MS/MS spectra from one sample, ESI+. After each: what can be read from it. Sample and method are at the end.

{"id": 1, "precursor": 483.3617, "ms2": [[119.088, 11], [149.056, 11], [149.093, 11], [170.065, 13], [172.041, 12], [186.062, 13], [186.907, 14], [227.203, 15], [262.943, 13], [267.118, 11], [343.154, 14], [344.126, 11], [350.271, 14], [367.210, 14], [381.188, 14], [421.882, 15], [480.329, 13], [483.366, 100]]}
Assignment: Best ion formula, uncertain: C26H52NaO6+. Another ion of the same compound would help confirm this. Some main peaks are unassigned, so the spectrum may be mixed. Elutes at 580 s.

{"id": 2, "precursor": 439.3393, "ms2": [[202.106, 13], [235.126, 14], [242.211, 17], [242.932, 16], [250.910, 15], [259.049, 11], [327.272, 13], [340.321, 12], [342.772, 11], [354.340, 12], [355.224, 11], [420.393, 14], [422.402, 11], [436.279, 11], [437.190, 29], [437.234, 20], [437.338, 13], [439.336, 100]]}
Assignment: Best ion formula, uncertain: C24H48NaO5+. Another ion of the same compound would help confirm this. Some main peaks are unassigned, so the spectrum may be mixed. Elutes at 582 s.

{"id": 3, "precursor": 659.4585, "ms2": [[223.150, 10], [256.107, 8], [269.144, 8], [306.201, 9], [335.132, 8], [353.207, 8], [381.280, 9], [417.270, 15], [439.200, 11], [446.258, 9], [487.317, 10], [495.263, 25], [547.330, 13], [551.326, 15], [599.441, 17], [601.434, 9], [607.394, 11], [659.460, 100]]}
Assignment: C36H64N2NaO7+; most likely C36H64N2O7 as [M+Na]+. No structure assigned. This scan alone may not settle the call. Elutes at 586 s.
Peaks: m/z 269.144 C11H22N2NaO4+; m/z 306.201 C16H29NNaO3+; m/z 381.280 C19H41O7+; m/z 547.330 C28H48N2NaO7+; m/z 659.460 C36H64N2NaO7+ precursor

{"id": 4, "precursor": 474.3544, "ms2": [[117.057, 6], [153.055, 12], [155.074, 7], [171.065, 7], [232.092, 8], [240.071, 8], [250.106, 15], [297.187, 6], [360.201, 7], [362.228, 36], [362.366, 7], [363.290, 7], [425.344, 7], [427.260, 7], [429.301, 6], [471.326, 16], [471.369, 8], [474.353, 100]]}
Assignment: Best ion formula, uncertain: C29H48NO4+. This scan alone may not settle the call. Elutes at 587 s.

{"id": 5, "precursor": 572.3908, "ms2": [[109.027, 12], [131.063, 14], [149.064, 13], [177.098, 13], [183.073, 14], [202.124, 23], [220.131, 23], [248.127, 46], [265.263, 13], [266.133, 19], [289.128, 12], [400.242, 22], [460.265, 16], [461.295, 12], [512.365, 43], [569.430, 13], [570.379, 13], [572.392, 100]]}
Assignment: Mass differences fit C2H4O2 to 512.365. Formula candidates: C29H54N3O8+ 0.11. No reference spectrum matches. Elutes at 594 s.

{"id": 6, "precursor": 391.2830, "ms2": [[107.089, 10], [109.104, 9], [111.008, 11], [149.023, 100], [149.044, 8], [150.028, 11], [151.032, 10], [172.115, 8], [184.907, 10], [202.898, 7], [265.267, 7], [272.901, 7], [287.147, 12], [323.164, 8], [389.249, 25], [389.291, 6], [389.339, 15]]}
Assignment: C24H39O4+; most likely C24H38O4 as [M+H]+. No structure assigned. Likely class: Benzene and substituted derivatives. This scan alone may not settle the call. Elutes at 598 s.
Peaks: m/z 111.008 C5H3O3+; m/z 149.023 C8H5O3+
Ranked candidates for C24H38O4 [M+H]+: 5% 2-O-octan-3-yl 1-O-octyl benzene-1,2-dicarboxylate, CCCCCCCCOC(=O)c1ccccc1C(=O)OC(CC)CCCCC; 4% Dioctyl Phthalate, CCCCCCCCOC(=O)c1ccccc1C(=O)OCCCCCCCC; 4% 2-hexadecoxycarbonylbenzoic acid, CCCCCCCCCCCCCCCCOC(=O)c1ccccc1C(=O)O; 87% not listed

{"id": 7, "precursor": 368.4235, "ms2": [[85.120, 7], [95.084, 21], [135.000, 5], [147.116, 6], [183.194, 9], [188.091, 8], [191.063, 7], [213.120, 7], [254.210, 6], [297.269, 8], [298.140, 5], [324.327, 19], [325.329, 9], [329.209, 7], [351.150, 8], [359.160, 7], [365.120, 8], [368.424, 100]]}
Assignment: Best ion formula, uncertain: C25H54N+. This scan alone may not settle the call. Elutes at 606 s.

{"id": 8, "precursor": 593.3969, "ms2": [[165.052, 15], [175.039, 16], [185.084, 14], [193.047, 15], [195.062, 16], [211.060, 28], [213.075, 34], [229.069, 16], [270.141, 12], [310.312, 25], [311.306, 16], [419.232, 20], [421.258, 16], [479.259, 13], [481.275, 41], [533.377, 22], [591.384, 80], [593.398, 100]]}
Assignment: Best ion formula, uncertain: C32H58NaO8+. This scan alone may not settle the call. Elutes at 608 s.

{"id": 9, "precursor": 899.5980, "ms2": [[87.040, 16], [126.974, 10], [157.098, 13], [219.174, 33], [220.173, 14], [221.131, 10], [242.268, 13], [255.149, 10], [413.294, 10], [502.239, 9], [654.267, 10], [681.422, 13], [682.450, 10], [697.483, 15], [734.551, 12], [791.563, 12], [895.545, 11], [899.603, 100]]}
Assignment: Best ion formula, uncertain: C56H83O9+. Another ion of the same compound would help confirm this. Elutes at 609 s.

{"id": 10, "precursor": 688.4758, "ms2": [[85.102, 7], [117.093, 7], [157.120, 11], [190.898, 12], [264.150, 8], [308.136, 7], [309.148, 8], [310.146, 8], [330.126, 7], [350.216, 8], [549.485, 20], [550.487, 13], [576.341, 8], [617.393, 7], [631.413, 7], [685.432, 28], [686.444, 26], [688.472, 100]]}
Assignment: By mass alone: 85.102 C6H13+. No confident formula. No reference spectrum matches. Elutes at 612 s.

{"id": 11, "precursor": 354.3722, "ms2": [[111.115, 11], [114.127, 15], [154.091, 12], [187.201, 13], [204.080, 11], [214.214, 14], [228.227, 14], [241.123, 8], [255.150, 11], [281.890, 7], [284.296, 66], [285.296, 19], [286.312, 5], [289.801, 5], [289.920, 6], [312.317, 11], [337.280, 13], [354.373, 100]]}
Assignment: Tentatively N-undecyldodecanamide, CCCCCCCCCCCNC(=O)CCCCCCCCCCC or a related isomer (C23H47NO, [M+H]+). Elutes at 617 s.

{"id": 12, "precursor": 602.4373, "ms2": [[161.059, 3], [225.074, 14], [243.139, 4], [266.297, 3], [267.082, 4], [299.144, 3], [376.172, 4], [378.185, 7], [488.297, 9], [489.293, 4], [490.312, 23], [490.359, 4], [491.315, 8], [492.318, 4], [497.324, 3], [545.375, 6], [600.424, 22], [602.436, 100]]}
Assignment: Best ion formula, uncertain: C34H61NNaO6+. This scan alone may not settle the call. Elutes at 621 s.
Peaks: m/z 161.059 C10H9O2+; m/z 243.139 C16H19O2+; m/z 267.082 C11H16NaO6+; m/z 376.172 C18H27NNaO6+; m/z 378.185 C18H29NNaO6+; m/z 488.297 C26H43NNaO6+; m/z 490.312 C26H45NNaO6+; m/z 545.375 C31H54NaO6+; m/z 602.436 C34H61NNaO6+ precursor

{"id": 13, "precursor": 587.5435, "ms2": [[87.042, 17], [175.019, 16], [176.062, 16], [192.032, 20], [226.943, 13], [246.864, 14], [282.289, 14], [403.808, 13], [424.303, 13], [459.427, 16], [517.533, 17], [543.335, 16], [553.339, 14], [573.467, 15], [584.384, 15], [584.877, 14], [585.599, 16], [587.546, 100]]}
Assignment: Best ion formula, uncertain: C36H72N2NaO2+. Another ion of the same compound would help confirm this. Some main peaks are unassigned, so the spectrum may be mixed. Elutes at 623 s.

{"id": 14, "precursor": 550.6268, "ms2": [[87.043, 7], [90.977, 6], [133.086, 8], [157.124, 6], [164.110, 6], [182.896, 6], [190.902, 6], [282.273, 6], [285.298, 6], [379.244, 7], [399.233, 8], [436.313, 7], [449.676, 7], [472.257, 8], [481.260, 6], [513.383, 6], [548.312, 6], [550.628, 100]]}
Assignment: Best ion formula, uncertain: C38H80N+. This scan alone may not settle the call. Elutes at 627 s.

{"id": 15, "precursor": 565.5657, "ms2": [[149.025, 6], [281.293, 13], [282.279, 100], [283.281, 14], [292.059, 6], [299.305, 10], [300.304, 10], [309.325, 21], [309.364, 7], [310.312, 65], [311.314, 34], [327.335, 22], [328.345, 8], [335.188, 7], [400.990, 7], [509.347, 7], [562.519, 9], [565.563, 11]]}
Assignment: [M+H]+ of C36H72N2O2; probably N-[2-(hexadecanoylamino)ethyl]octadecanamide, CCCCCCCCCCCCCCCCCC(=O)NCCNC(=O)CCCCCCCCCCCCCCC or a near isomer. Likely class: Fatty Acyls. Elutes at 636 s.
Peaks: m/z 281.293 C18H37N2+; m/z 282.279 C18H36NO+; m/z 299.305 C18H39N2O+; m/z 309.325 C20H41N2+; m/z 310.312 C20H40NO+; m/z 327.335 C20H43N2O+; m/z 565.563 C36H73N2O2+ precursor
Ranked candidates for C36H72N2O2 [M+H]+: 74% N-[2-(hexadecanoylamino)ethyl]octadecanamide, CCCCCCCCCCCCCCCCCC(=O)NCCNC(=O)CCCCCCCCCCCCCCC; 26% not listed

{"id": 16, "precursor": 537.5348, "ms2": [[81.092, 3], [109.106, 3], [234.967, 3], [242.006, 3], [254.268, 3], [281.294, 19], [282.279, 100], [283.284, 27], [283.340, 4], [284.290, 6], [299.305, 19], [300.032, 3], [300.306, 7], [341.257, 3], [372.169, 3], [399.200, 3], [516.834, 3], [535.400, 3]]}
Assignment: Best ion formula, uncertain: C34H69N2O2+. This scan alone may not settle the call. Elutes at 637 s.
Peaks: m/z 281.294 C18H37N2+; m/z 282.279 C18H36NO+; m/z 299.305 C18H39N2O+
Ranked candidates for C34H68N2O2 [M+H]+: 21% N-[2-(hexadecanoylamino)ethyl]hexadecanamide, CCCCCCCCCCCCCCCC(=O)NCCNC(=O)CCCCCCCCCCCCCCC; 4% 2-hexyl-N-[2-(2-hexyldecanoylamino)ethyl]decanamide, CCCCCCCCC(CCCCCC)C(=O)NCCNC(=O)C(CCCCCC)CCCCCCCC; 75% not listed

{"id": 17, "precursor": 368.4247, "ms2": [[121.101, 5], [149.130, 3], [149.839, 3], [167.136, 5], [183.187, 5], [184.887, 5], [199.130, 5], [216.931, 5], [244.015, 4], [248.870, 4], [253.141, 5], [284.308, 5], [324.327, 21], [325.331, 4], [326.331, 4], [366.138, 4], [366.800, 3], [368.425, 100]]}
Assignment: Best ion formula, uncertain: C25H54N+. This scan alone may not settle the call. Elutes at 637 s.

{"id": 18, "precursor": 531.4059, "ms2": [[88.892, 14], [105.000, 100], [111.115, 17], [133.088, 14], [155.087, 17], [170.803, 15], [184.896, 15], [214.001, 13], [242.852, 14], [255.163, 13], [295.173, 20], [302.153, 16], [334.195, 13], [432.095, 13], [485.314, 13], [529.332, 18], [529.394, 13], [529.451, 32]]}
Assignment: C30H59O5S+; most likely C30H58O5S as [M+H]+. No structure assigned. Some main peaks are unassigned, so the spectrum may be mixed. Elutes at 657 s.

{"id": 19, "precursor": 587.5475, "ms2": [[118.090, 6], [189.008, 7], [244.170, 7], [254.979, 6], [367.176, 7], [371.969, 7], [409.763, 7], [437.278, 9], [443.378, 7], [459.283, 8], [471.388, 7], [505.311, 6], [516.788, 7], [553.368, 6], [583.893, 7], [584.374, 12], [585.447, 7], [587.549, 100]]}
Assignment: Best ion formula, uncertain: C36H72N2NaO2+. Another ion of the same compound would help confirm this. Elutes at 657 s.

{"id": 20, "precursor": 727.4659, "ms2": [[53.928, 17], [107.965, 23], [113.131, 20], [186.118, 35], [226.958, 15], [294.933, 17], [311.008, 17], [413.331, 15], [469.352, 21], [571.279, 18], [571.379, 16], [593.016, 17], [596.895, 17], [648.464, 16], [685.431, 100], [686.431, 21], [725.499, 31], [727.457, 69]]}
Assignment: By mass alone: 113.131 C8H17+. No confident formula. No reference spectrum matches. Elutes at 681 s.

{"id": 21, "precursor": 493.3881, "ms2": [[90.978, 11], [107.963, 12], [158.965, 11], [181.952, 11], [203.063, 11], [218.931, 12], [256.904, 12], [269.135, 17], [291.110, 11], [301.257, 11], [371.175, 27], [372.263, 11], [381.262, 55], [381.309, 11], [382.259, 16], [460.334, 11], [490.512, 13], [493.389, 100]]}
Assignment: Best ion formula, uncertain: C28H54NaO5+. This scan alone may not settle the call. Some main peaks are unassigned, so the spectrum may be mixed. Elutes at 684 s.

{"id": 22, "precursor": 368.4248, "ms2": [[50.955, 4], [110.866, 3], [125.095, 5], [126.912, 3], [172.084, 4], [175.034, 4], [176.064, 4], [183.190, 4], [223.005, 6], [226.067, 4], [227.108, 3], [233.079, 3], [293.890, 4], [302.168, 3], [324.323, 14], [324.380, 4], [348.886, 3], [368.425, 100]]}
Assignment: Best ion formula, uncertain: C25H54N+. Elutes at 700 s.

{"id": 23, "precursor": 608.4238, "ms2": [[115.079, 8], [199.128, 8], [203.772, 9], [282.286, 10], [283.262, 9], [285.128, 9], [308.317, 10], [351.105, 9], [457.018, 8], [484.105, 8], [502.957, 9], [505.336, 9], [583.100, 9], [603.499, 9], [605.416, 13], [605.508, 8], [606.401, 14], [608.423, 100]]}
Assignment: Best ion formula, uncertain: C36H60NNaO3P+. Another ion of the same compound would help confirm this. Elutes at 709 s.

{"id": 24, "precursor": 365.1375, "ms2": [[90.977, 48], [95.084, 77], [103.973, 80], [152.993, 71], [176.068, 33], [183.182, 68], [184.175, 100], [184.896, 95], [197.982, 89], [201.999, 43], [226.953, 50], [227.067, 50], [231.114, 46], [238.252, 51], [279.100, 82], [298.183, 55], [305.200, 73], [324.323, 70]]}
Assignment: Best ion formula, uncertain: C20H22NaO5+. This scan alone may not settle the call. Some main peaks are unassigned, so the spectrum may be mixed. Elutes at 725 s.

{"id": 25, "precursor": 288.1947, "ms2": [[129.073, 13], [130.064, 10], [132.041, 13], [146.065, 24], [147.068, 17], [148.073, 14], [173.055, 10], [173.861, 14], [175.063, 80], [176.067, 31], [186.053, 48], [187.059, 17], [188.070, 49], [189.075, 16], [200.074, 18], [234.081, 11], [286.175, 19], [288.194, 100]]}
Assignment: Ion formula C18H26NO2+; adduct and structure open. This scan alone may not settle the call. Elutes at 741 s.

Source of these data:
Organism: Pseudomonas aeruginosa
Acquired on: maXis
Preparation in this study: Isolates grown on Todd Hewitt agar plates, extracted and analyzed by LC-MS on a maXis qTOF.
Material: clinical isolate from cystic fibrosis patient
Medium: Todd Hewitt agar
Data set: CF Strains Todd Hewitt Agar
